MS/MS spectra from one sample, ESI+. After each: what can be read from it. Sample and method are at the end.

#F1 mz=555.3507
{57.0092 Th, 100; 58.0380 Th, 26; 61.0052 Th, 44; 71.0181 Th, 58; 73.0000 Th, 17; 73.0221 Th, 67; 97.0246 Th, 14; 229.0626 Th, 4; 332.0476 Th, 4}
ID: Ion formula C28H52NaO9+; adduct and structure open. Another ion of the same compound would help confirm this. Much of the strong signal is not assigned to this ion. Retention time: 153 s.

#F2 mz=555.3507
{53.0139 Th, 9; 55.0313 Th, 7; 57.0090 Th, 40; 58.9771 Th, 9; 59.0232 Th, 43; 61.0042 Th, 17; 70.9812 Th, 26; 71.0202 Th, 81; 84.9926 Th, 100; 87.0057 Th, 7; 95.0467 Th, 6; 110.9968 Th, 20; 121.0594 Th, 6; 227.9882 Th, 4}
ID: Ion formula C28H52NaO9+; adduct and structure open. Another ion of the same compound would help confirm this. Much of the strong signal is not assigned to this ion. Retention time: 154 s.

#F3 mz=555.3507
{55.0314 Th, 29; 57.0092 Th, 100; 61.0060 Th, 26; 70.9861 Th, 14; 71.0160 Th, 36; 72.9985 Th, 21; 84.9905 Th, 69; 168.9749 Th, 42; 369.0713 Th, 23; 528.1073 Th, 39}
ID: Ion formula C28H52NaO9+; adduct and structure open. Another ion of the same compound would help confirm this. Much of the strong signal is not assigned to this ion. Retention time: 155 s.

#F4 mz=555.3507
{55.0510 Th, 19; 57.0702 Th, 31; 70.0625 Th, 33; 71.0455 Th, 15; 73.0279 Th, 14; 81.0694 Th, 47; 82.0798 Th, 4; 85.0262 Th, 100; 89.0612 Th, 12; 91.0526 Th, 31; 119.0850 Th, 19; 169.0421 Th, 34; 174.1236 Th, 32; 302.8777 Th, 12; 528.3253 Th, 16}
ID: Ion C28H52NaO9+, likely [M+Na]+ of C28H52O9; structure open. Another ion of the same compound would help confirm this. (p = 0.90). Retention time: 156 s.
Assigned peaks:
  119.0850 = C9H11+
  85.0262 = C2H6NaO2+
  81.0694 = C6H9+
  73.0279 = C3H5O2+
  57.0702 = C4H9+

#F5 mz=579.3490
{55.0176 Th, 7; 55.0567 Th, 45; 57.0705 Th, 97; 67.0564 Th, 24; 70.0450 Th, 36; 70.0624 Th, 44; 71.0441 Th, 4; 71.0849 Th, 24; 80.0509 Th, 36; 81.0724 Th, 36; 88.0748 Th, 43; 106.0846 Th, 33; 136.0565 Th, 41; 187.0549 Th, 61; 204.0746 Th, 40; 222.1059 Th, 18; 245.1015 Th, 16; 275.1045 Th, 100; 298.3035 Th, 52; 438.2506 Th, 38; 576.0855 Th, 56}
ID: Best ion formula, uncertain: C32H51O9+. This scan alone may not settle the call. Much of the strong signal is not assigned to this ion. Retention time: 157 s.

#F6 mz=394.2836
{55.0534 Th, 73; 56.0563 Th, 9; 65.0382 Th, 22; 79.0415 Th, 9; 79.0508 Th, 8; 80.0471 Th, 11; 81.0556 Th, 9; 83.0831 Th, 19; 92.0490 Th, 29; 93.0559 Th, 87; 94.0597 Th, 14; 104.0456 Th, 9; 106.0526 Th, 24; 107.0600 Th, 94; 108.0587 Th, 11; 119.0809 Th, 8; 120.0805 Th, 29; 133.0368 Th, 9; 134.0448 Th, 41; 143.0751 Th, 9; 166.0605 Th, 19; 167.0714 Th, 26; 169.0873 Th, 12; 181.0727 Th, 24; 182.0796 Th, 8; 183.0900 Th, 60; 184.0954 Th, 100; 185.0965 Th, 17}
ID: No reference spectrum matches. No formula scored well. Fragments with one fitting formula: 120.0805 C8H10N+, 55.0534 C4H7+. Possible markers: 120.0805 (phenylalanine immonium). Retention time: 159 s.

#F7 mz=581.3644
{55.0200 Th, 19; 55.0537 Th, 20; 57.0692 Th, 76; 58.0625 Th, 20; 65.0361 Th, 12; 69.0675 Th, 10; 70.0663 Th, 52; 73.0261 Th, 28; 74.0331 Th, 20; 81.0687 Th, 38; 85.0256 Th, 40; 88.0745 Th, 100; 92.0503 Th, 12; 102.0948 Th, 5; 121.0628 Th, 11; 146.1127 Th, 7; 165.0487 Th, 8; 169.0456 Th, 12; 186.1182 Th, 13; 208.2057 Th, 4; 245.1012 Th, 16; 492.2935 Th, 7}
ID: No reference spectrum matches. No formula scored well. Fragments with one fitting formula: 88.0745 C4H10NO+, 70.0663 C4H8N+, 57.0692 C4H9+, 55.0537 C4H7+. Possible markers: 70.0663 (proline immonium). Retention time: 160 s.

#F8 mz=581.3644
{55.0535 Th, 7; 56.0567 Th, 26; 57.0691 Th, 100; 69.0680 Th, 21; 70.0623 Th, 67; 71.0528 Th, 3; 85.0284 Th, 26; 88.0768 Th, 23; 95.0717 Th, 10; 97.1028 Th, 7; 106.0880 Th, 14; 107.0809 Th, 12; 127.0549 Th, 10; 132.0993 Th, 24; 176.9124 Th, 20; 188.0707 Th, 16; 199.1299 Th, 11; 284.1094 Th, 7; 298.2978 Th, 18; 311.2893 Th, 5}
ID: Best ion formula, uncertain: C30H54NaO9+. Another ion of the same compound would help confirm this. Retention time: 160 s.

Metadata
Organism or sample type: Antarctic bacteria
MS platform: Agilent QTOF
Preparation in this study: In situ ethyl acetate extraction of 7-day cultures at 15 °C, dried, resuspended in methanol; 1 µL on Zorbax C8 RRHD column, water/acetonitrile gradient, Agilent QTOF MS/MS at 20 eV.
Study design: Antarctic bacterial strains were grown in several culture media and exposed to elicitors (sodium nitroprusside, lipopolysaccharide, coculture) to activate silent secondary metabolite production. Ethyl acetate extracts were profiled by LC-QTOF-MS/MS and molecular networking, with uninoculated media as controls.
Medium: ISP4
Dataset: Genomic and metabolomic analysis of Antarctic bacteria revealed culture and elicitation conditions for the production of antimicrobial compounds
